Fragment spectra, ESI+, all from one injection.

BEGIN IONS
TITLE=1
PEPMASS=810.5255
86.0975 7 C5H12N+
133.0813 8
159.1386 10 C9H19O2+
184.0723 100
627.4457 12
628.4673 8
629.4650 7
751.4476 15
753.4529 12 C40H68NO10P+•
810.5265 16 C44H77NO10P+ (precursor)
END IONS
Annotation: The ion is C44H77NO10P+. Likely class: Glycerophospholipids. Confidence 0.93. tR 553 s.
Ranked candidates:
- PC(DiMe(9,3)/DiMe(9,3)), CCCc1oc(CCCCCCCCC(=O)OCC(COP(=O)(O)OCC[N+](C)(C)C)OC(=O)CCCCCCCCc2oc(CCC)c(C)c2C)c(C)c1C as [M]+: 20%
- CCCCCCCCCCCCCCCC(=O)OCC(COP(=O)(O)OCC[N+](C)(C)C)OC(=O)CCCC=CCC1C=CC(=O)C1=CC1OC1CCCCC as [M+H]+: 12%
- CCCCCC(=O)C=CC=CCCCCCCCC(=O)OC(COC(=O)CCCCCCCCc1oc(CCC)c(C)c1C)COP(=O)(O)OCC[N+](C)(C)C as [M+H]+: 8%
- CCCCCC=CCC1C=CC(=O)C1=CC1OC1CCCC(=O)OC(COC(=O)CCCCCCCCCCCCCCC)COP(=O)(O)OCC[N+](C)(C)C as [M]+: 7%
- CCCCCC(=O)C=CC=CCCCCCCCC(=O)OCC(COP(=O)(O)OCC[N+](C)(C)C)OC(=O)CCCCCCCCc1oc(CCC)c(C)c1C as [M+H]+: 7%
- other: 46%

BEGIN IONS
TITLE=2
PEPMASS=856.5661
89.0595 15
133.0873 19
177.1135 7
184.0723 100
185.0746 8
203.1613 6
205.1423 16 C10H21O4+
421.2371 6
677.4760 7
856.5678 12 C46H83NO11P+ (precursor)
END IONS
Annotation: C46H83NO11P+; most likely C46H82NO11P as [M+H]+. No structure assigned. Confidence 0.74. tR 543 s.

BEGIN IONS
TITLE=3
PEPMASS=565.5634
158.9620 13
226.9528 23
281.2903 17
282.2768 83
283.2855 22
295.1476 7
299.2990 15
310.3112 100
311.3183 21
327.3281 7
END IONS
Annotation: Best ion formula, uncertain: C36H73N2O2+. tR 593 s.

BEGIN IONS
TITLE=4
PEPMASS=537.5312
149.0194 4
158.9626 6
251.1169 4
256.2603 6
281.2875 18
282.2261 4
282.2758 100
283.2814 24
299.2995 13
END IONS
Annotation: The ion is C34H69N2O2+. This scan alone may not settle the call. Some main peaks are unassigned, so the spectrum may be mixed. tR 615 s.

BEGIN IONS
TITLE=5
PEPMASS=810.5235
89.0622 10
129.0884 9
133.0865 22
161.1192 9
184.0726 100
191.1259 14
226.9468 10
627.4542 16 C39H64O4P+ (loss of C5H13NO6)
751.4467 14
753.4671 10 C41H70O10P+ (loss of C3H7N)
END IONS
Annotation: Best ion formula, uncertain: C44H77NO10P+. Likely class: Glycerophospholipids. Confidence 0.80. tR 573 s.
Ranked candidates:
- CCCCCC=CCC1C(=CC2OC2CCCC(=O)OC(COC(=O)CCCCCCCCCCCCCCC)COP(=O)([O-])OCC[N+](C)(C)C)C(=O)CC1O as [M+H-H2O]+: 7%
- CCCCCC=CCC1C=CC(=O)C1=CC1OC1CCCC(=O)OC(COC(=O)CCCCCCCCCCCCCCC)COP(=O)(O)OCC[N+](C)(C)C as [M]+: 4%
- CCCCCC=CCC1C=CC(=O)C1=CC1OC1CCCC(=O)OC(COC(=O)CCCCCCCCCCCCCCC)COP(=O)([O-])OCC[N+](C)(C)C as [M+H]+: 3%
- CCCCCCCCCCCCCCCC(=O)OCC(COP(=O)([O-])OCC[N+](C)(C)C)OC(=O)CCCC=CCC1C=CC(=O)C1=CC1OC1CCCCC as [M+H]+: 3%
- other: 83%

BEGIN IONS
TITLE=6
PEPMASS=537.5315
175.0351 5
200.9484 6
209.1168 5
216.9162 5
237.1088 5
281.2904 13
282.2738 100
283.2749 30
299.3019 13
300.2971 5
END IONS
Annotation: Best ion formula, uncertain: C34H69N2O2+. This scan alone may not settle the call. Some main peaks are unassigned, so the spectrum may be mixed. tR 616 s.

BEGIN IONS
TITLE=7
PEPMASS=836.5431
177.1090 11
184.0726 100
185.0771 22
238.1450 9 C13H20NO3+
359.1989 13
379.1620 10
381.1811 12 C20H30O5P+
481.2773 9
777.4688 18 C43H70O10P+ (loss of C3H9N)
779.4865 16 C43H72O10P+ (loss of C3H7N)
END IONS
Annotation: Tentatively the lipid PC 38:7;O2 (C46H78NO10P, [M+H]+). This scan alone may not settle the call. Confidence 0.66. tR 581 s.

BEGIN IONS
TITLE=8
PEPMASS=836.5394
133.0869 11
147.1038 13 C10H13N+•
161.1183 9 C8H17O3+
184.0721 100
226.9515 13
653.4704 16 C41H66O4P+ (loss of C5H13NO6)
654.4691 11
777.4578 20
778.4691 9 C42H69NO10P+ (loss of C4H10)
836.5385 17 C46H79NO10P+ (precursor)
END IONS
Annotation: Best ion formula, uncertain: C46H79NO10P+. Confidence 0.58. tR 553 s.

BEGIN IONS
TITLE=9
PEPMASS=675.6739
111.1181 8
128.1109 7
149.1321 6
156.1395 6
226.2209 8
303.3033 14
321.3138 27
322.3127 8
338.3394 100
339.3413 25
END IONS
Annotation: The ion is C44H87N2O2+. This scan alone may not settle the call. tR 584 s.

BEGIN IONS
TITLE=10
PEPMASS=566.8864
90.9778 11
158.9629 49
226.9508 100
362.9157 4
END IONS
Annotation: Likely inorganic or metal-containing ion. Confidence 0.80. tR 796 s.

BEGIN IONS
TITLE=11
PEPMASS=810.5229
101.0588 7 C5H9O2+
133.0864 8
184.0720 100
627.4553 13 C39H64O4P+ (loss of C5H13NO6)
628.4711 8
629.4688 12 C39H66O4P+ (loss of C5H11NO6)
751.4495 17
753.4647 13 C40H68NO10P+•
754.4821 7
810.5262 11 C44H77NO10P+ (precursor)
END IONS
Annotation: C44H77NO10P+; most likely C44H76NO10P as [M+H]+. No structure assigned. Likely class: Glycerophospholipids. This scan alone may not settle the call. Confidence 0.77. tR 551 s.
Ranked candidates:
- PC(DiMe(9,3)/DiMe(9,3)), CCCc1oc(CCCCCCCCC(=O)OCC(COP(=O)(O)OCC[N+](C)(C)C)OC(=O)CCCCCCCCc2oc(CCC)c(C)c2C)c(C)c1C as [M]+: 16%
- CCCCCCCCCCCCCCCC(=O)OCC(COP(=O)(O)OCC[N+](C)(C)C)OC(=O)CCCC=CCC1C=CC(=O)C1=CC1OC1CCCCC as [M+H]+: 9%
- CCCCCC(=O)C=CC=CCCCCCCCC(=O)OC(COC(=O)CCCCCCCCc1oc(CCC)c(C)c1C)COP(=O)(O)OCC[N+](C)(C)C as [M+H]+: 6%
- CCCCCC=CCC1C=CC(=O)C1=CC1OC1CCCC(=O)OC(COC(=O)CCCCCCCCCCCCCCC)COP(=O)(O)OCC[N+](C)(C)C as [M]+: 6%
- CCCCCC(=O)C=CC=CCCCCCCCC(=O)OCC(COP(=O)(O)OCC[N+](C)(C)C)OC(=O)CCCCCCCCc1oc(CCC)c(C)c1C as [M+H]+: 6%
- other: 57%

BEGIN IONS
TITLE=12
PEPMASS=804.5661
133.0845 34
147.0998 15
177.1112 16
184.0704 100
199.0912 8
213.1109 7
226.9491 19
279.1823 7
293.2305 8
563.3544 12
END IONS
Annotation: Best ion formula, uncertain: C43H83NO10P+. This scan alone may not settle the call. tR 557 s.

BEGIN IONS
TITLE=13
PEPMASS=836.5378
133.0843 13
177.1134 8
184.0730 100
185.0759 12
226.9501 6
362.9354 7
653.4677 10
657.4904 7
777.4724 14 C43H70O10P+ (loss of C3H9N)
778.4522 13
END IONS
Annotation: Probably PC 38:7;O2, C46H78NO10P, as [M+H]+. Confidence 0.74. tR 575 s.

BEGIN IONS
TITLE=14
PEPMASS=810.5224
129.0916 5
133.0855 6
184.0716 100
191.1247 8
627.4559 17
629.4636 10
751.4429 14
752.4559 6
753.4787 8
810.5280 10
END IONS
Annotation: The ion is C44H77NO10P+. This scan alone may not settle the call. tR 554 s.

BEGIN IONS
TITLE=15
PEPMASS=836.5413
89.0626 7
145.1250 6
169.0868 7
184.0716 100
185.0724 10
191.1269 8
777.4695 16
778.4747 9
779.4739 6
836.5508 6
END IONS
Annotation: Best ion formula, uncertain: C46H79NO10P+. tR 578 s.

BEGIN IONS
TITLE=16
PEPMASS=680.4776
439.2070 18 C26H32O4P+
495.2632 99 C30H40O4P+ (loss of C12H27N)
496.2674 30
551.3263 100 C34H48O4P+ (loss of C8H19N)
552.3311 34
607.3897 76 C38H56O4P+ (loss of C4H11N)
608.4005 29 C38H57O4P+•
609.4023 9
663.4493 60
664.4594 17 C42H65O4P+•
END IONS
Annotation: Likely Tris(2,4-di-tert-butylphenyl)phosphate, CC(C)(C)c1ccc(OP(=O)(Oc2ccc(C(C)(C)C)cc2C(C)(C)C)Oc2ccc(C(C)(C)C)cc2C(C)(C)C)c(C(C)(C)C)c1 (C42H63O4P, [M+NH4]+). Confidence 0.75. tR 722 s.
Ranked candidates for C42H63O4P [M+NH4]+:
- Tris(2,4-di-tert-butylphenyl)phosphate, CC(C)(C)c1ccc(OP(=O)(Oc2ccc(C(C)(C)C)cc2C(C)(C)C)Oc2ccc(C(C)(C)C)cc2C(C)(C)C)c(C(C)(C)C)c1: 75%
- other: 25%

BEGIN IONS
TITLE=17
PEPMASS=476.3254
235.0514 62 C12H12O3P+
236.0491 4
291.1139 95 C16H20O3P+ (loss of C12H27N)
292.1115 16 C15H19NO3P+ (loss of C13H28)
293.1133 4
347.1753 100 C20H28O3P+ (loss of C8H19N)
348.1795 23
403.2363 18
END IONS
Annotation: [M+NH4]+ of C28H43O3P; best candidate, uncertain: bis(2,4-ditert-butylphenyl) hydrogen phosphite, CC(C)(C)c1ccc(OP(O)Oc2ccc(C(C)(C)C)cc2C(C)(C)C)c(C(C)(C)C)c1. Confidence 0.57. tR 580 s.
Ranked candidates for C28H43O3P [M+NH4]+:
- bis(2,4-ditert-butylphenyl) hydrogen phosphite, CC(C)(C)c1ccc(OP(O)Oc2ccc(C(C)(C)C)cc2C(C)(C)C)c(C(C)(C)C)c1: 57%
- other: 43%

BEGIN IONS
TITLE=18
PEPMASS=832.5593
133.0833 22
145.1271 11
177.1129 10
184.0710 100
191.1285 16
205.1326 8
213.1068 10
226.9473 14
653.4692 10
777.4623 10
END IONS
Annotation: Best ion formula, uncertain: C44H83NO11P+. This scan alone may not settle the call. tR 550 s.

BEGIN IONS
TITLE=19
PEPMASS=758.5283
89.0617 6
101.0617 7
124.9961 6
143.1065 12 C8H15O2+
145.1233 11 C8H17O2+
147.0990 8
184.0722 100
186.0801 9
226.9514 7
351.2525 7 C21H35O4+
END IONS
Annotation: Best ion formula, uncertain: C41H77NO9P+. tR 543 s.

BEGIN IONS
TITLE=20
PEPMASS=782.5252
133.0881 9
145.1192 8
177.1127 11
184.0741 100
185.0746 9
191.1301 10 C12H17NO+•
226.9515 9
237.1053 7
345.1888 6
780.5214 6
END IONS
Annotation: Best ion formula, uncertain: C43H77NO9P+. tR 545 s.

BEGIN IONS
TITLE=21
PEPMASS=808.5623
89.0617 8
147.1026 9 C7H15O3+
184.0720 100
185.0779 6
191.1278 11 C9H19O4+
237.1086 5
271.9838 4
629.4883 7 C36H70O6P+ (loss of C6H13NO5)
753.4600 12
808.5569 7
END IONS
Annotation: Best ion formula, uncertain: C42H83NO11P+. Confidence 0.74. tR 520 s.

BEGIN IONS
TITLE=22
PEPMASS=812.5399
86.0968 19 C5H12N+
133.0838 12
184.0732 100
185.0747 10
629.4695 33
630.4788 23
753.4682 71 C39H71NaO10P+ (loss of C3H9N)
754.4679 25 C38H70NNaO10P+ (loss of C4H10)
755.4727 5
812.5410 55 C42H80NNaO10P+ (precursor)
END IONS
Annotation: Best ion formula, uncertain: C42H80NNaO10P+. Confidence 0.62. tR 523 s.

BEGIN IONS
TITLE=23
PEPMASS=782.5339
89.0614 10
133.0849 20
159.1402 6
177.1131 12
184.0736 100
185.0758 16
191.1275 16 C9H19O4+
199.0944 13
253.1549 6 C11H26O4P+
345.1982 6
END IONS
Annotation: Best ion formula, uncertain: C43H77NO9P+. This scan alone may not settle the call. Confidence 0.70. tR 537 s.

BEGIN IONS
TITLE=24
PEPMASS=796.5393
101.0603 10 C5H9O2+
117.0921 7 C6H13O2+
131.1094 7
133.0856 27
184.0722 100
185.0759 20
191.1247 7
216.9196 7
235.1518 7
388.8545 7
END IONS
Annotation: Best ion formula, uncertain: C44H79NO9P+. Confidence 0.56. tR 561 s.

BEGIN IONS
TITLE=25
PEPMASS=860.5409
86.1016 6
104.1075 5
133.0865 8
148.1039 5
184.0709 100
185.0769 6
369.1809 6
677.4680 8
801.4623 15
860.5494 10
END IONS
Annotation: Best ion formula, uncertain: C48H79NO10P+. tR 530 s.

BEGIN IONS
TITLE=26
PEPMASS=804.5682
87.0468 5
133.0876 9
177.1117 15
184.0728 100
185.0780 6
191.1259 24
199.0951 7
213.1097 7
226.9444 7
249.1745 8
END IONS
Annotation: C43H83NO10P+; most likely C43H82NO10P as [M+H]+. No structure assigned. Confidence 0.74. tR 555 s.

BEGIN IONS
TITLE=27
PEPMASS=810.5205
133.0836 19
184.0734 100
185.0735 7
199.0885 9
205.1384 10
627.4608 18
751.4486 17
752.4501 12 C40H67NO10P+ (loss of C4H10)
753.4738 7 C41H70O10P+ (loss of C3H7N)
810.5168 10
END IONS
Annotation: Best ion formula, uncertain: C44H77NO10P+. Confidence 0.79. tR 566 s.
Ranked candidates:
- CCCCCC=CCC1C(=CC2OC2CCCC(=O)OC(COC(=O)CCCCCCCCCCCCCCC)COP(=O)([O-])OCC[N+](C)(C)C)C(=O)CC1O as [M+H-H2O]+: 7%
- CCCCCC=CCC1C=CC(=O)C1=CC1OC1CCCC(=O)OC(COC(=O)CCCCCCCCCCCCCCC)COP(=O)(O)OCC[N+](C)(C)C as [M]+: 4%
- other: 89%

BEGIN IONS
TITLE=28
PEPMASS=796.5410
133.0849 15
177.1072 10
184.0742 100
187.1120 10 C13H15O+
221.1334 6 C17H17+
293.1956 7 C14H29O6+
311.2090 8
315.1813 8 C16H27O6+
421.2592 8 C24H37O6+
611.4713 7
END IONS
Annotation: C44H79NO9P+; most likely C44H78NO9P as [M+H]+. No structure assigned. Confidence 0.74. tR 571 s.

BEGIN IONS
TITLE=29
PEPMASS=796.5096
133.0848 11
147.0997 6
184.0727 100
185.0720 12
186.0765 5
216.9214 5
243.1194 5
613.4338 6
737.4438 9 C40H66O10P+ (loss of C3H9N)
796.4980 10
END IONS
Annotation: Best ion formula, uncertain: C43H75NO10P+. Confidence 0.55. tR 522 s.

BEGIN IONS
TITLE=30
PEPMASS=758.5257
103.0751 12 C5H11O2+
129.0893 5
133.0851 11
147.1022 5 C7H15O3+
159.1352 5
177.1114 5
184.0728 100
185.0730 11
191.1200 5
226.9520 8
END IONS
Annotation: Best ion formula, uncertain: C41H77NO9P+. tR 555 s.

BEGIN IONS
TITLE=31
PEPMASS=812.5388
86.0977 8 C5H12N+
146.9818 8 C2H5NaO4P+
184.0726 23
629.4738 100
630.4780 41
631.4806 9
753.4675 91 C39H71NaO10P+ (loss of C3H9N)
754.4699 36
755.4747 10
812.5416 75 C42H80NNaO10P+ (precursor)
END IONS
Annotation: Tentatively the lipid PC 34:2;O2 (C42H80NO10P, [M+Na]+). Confidence 0.61. tR 527 s.

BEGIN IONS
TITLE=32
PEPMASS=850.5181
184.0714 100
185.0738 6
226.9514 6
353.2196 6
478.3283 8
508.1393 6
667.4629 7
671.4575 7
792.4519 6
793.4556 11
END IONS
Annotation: Best ion formula, uncertain: C46H77NO11P+. tR 520 s.

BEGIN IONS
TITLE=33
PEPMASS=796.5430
133.0859 11
177.1113 12
184.0733 100
185.0757 6
191.1276 14 C9H19O4+
195.1021 6 C11H15O3+
213.1094 7
253.1683 6
339.2816 7
780.5987 9
END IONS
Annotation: C44H79NO9P+; most likely C44H78NO9P as [M+H]+. No structure assigned. Likely class: Glycerophospholipids. Confidence 0.74. tR 559 s.

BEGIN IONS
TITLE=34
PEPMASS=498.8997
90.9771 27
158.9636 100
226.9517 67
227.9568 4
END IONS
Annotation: Probably not a sample metabolite as such: salt cluster ion, C7H3O10F6Na6+. Confidence 0.96. tR 795 s.

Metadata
Organism: Mus musculus
MS platform: maXis 4G
Treatment: vehicle
Material: blood
Extract: methanol-water (7:3)
Study: Bile acids gavage experiment
MassIVE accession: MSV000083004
